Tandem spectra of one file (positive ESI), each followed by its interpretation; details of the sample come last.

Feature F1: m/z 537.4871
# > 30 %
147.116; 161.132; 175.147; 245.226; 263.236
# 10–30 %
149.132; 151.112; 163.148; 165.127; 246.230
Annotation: Peaks explained: 263.236 C18H31O+, 245.226 C18H29+. Best ion formula, uncertain: C34H65O4+. Class: Fatty Acyls. (p = 0.87). Elutes at 8.3 min.

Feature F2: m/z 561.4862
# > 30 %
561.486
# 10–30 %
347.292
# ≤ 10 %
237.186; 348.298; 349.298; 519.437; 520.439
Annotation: Best ion formula, uncertain: C34H66NaO4+. A better scan would help confirm this. (p = 0.75). Elutes at 8.9 min.

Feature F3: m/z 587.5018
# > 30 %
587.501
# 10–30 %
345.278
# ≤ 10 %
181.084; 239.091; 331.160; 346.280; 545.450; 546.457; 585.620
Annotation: Best ion formula, uncertain: C36H68NaO4+. A better scan would help confirm this. Elutes at 9.1 min.

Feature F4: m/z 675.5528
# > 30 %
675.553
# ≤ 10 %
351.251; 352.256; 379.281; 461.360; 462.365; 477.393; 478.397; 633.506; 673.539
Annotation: Main product ions: 477.393 C30H53O4+, 351.251 C19H36NaO4+. Best ion formula, uncertain: C40H76NaO6+. Elutes at 9.1 min.

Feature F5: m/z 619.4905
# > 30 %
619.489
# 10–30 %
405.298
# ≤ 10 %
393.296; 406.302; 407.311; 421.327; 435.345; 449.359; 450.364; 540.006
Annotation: Best ion formula, uncertain: C36H68NaO6+. A better scan would help confirm this. (p = 0.69). Elutes at 8.4 min.

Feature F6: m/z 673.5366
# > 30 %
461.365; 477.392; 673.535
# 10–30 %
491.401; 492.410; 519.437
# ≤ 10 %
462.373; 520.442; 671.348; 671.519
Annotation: Best ion formula, uncertain: C40H74NaO6+. A better scan would help confirm this. Elutes at 8.6 min.

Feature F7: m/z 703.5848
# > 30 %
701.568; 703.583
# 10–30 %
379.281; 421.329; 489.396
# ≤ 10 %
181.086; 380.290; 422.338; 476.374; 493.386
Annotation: Best ion formula, uncertain: C42H80NaO6+. A better scan would help confirm this. Elutes at 9.2 min.

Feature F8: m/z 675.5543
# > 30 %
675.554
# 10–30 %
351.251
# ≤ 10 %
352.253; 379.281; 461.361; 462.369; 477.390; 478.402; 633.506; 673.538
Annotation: Losses from the precursor: C3H6 to 633.506. Peaks explained: 633.506 C37H70NaO6+, 477.390 C28H54NaO4+, 461.361 C27H50NaO4+, 379.281 C21H40NaO4+, 351.251 C19H36NaO4+. Best ion formula, uncertain: C40H76NaO6+. Elutes at 9.1 min.

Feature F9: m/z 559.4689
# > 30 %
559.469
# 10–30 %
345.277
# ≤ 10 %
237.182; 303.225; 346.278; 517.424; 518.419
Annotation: Best ion formula, uncertain: C34H64NaO4+. A better scan would help confirm this. (p = 0.66). Elutes at 8.4 min.

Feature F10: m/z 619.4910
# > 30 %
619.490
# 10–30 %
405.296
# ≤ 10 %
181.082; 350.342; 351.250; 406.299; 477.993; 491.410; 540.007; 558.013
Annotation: Best ion formula, uncertain: C36H68NaO6+. A better scan would help confirm this. Elutes at 8.5 min.

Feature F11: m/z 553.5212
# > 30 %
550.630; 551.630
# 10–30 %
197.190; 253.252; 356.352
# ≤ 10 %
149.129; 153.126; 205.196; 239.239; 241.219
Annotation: Likely inorganic or metal-containing ion. (p = 0.80). Elutes at 9.4 min.

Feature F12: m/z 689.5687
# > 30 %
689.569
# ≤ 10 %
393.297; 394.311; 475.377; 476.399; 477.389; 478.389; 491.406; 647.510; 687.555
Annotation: Fragment formulas: 491.406 C29H56NaO4+, 393.297 C22H42NaO4+. Best ion formula, uncertain: C41H78NaO6+. Elutes at 9.5 min.

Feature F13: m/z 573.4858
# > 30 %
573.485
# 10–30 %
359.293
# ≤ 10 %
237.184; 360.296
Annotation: Best ion formula, uncertain: C35H66NaO4+. A better scan would help confirm this. (p = 0.70). Elutes at 8.7 min.

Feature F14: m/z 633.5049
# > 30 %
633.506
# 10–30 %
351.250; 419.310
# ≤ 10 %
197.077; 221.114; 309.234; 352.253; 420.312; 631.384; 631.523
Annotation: Best ion formula, uncertain: C37H70NaO6+. A better scan would help confirm this. Elutes at 8.7 min.

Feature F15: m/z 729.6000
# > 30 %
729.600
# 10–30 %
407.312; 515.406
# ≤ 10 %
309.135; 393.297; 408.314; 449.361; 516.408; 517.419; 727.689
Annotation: Ion C44H82NaO6+, likely [M+Na]+ of C44H82O6; structure open. A better scan would help confirm this. (p = 0.79). Elutes at 10.1 min.

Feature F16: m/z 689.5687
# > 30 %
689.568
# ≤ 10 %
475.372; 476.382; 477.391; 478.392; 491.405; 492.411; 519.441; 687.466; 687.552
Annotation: Best ion formula, uncertain: C41H78NaO6+. A better scan would help confirm this. (p = 0.75). Elutes at 9.6 min.

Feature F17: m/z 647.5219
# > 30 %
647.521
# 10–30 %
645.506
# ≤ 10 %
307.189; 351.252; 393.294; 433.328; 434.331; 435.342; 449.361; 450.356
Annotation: The ion is C38H72NaO6+. A better scan would help confirm this. Elutes at 8.4 min.

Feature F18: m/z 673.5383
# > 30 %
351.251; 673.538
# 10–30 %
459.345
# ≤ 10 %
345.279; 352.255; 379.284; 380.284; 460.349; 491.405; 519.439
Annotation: Best ion formula, uncertain: C40H74NaO6+. A better scan would help confirm this. (p = 0.74). Elutes at 8.6 min.

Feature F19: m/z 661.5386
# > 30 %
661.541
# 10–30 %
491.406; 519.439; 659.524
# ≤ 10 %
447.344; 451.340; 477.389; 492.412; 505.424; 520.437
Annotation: Best ion formula, uncertain: C39H74NaO6+. A better scan would help confirm this. (p = 0.69). Elutes at 8.3 min.

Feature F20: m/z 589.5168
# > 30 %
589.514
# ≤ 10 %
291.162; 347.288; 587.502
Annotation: The ion is C36H70NaO4+. Another ion of the same compound would help confirm this. Elutes at 9.7 min.

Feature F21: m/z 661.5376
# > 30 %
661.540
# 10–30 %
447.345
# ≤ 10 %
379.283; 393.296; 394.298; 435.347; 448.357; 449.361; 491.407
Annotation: Best ion formula, uncertain: C39H74NaO6+. Elutes at 9.4 min.

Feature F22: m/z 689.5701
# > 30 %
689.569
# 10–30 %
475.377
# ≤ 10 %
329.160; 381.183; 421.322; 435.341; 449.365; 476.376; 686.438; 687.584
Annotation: Best ion formula, uncertain: C41H78NaO6+. A better scan would help confirm this. Elutes at 10.2 min.

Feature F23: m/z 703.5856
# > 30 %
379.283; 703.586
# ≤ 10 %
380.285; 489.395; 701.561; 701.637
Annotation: Ion C42H80NaO6+, likely [M+Na]+ of C42H80O6; structure open. A better scan would help confirm this. (p = 0.89). Elutes at 9.9 min.
Structure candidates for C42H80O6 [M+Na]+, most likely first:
  2,2-bis(dodecanoyloxymethyl)butyl dodecanoate, CCCCCCCCCCCC(=O)OCC(CC)(COC(=O)CCCCCCCCCCC)COC(=O)CCCCCCCCCCC (16%)
  something else (84%)

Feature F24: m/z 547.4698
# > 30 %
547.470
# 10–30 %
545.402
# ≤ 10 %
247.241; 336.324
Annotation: The ion is C33H64NaO4+. Another ion of the same compound would help confirm this. Elutes at 8.5 min.

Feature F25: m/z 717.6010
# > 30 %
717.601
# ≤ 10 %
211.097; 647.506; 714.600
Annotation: Best ion formula, uncertain: C43H82NaO6+. A better scan would help confirm this. Elutes at 9.3 min.

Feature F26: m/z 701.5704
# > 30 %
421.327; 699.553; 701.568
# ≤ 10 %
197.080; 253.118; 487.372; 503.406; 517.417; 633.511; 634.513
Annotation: Best ion formula, uncertain: C44H77O6+. A better scan would help confirm this. Elutes at 8.6 min.

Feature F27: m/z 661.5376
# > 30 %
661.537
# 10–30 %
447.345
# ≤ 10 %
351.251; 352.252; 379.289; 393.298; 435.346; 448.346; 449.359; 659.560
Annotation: Assigned ions: 449.359 C26H50NaO4+, 447.345 C26H48NaO4+, 393.298 C22H42NaO4+, 351.251 C19H36NaO4+. Best ion formula, uncertain: C39H74NaO6+. Elutes at 9.4 min.

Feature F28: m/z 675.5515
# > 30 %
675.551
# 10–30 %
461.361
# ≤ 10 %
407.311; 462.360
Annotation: Ion C40H76NaO6+, likely [M+Na]+ of C40H76O6; structure open. Class: Glycerolipids. A better scan would help confirm this. (p = 0.82). Elutes at 9.7 min.

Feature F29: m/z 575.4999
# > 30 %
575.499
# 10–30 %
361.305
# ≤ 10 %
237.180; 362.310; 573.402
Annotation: The ion is C35H68NaO4+. Another ion of the same compound would help confirm this. Elutes at 9.2 min.

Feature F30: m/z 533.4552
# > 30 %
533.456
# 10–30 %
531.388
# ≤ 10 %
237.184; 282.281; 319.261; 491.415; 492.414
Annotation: Best ion formula, uncertain: C32H62NaO4+. A better scan would help confirm this. Elutes at 8.3 min.

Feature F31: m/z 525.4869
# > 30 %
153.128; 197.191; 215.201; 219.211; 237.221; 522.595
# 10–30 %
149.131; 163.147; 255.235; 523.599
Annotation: Best ion formula, uncertain: C33H65O4+. A better scan would help confirm this. Elutes at 8.5 min.

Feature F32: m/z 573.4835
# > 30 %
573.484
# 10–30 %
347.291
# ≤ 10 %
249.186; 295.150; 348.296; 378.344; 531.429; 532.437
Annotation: Candidate ion formulas, none certain: C32H65N2O6+ 0.08. Elutes at 8.6 min.

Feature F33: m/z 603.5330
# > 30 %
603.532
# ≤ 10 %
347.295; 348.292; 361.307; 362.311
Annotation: Best ion formula, uncertain: C37H72NaO4+. Another ion of the same compound would help confirm this. Elutes at 10.3 min.

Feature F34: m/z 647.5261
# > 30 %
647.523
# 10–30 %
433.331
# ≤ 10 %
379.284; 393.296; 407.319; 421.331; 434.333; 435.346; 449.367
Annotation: Candidate ion formulas, none certain: C40H71O6+ 0.45. Elutes at 8.9 min.

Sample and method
Acquired on: maXis
Study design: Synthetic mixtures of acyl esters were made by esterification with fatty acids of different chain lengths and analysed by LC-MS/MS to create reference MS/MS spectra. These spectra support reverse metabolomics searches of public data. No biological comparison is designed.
Method: LC-MS/MS, maXis Q-ToF, positive mode
Material: synthetic acyl ester mixture with fatty acid C13:0
Run type: standard
Project: Synthetic mixtures of acyl esters
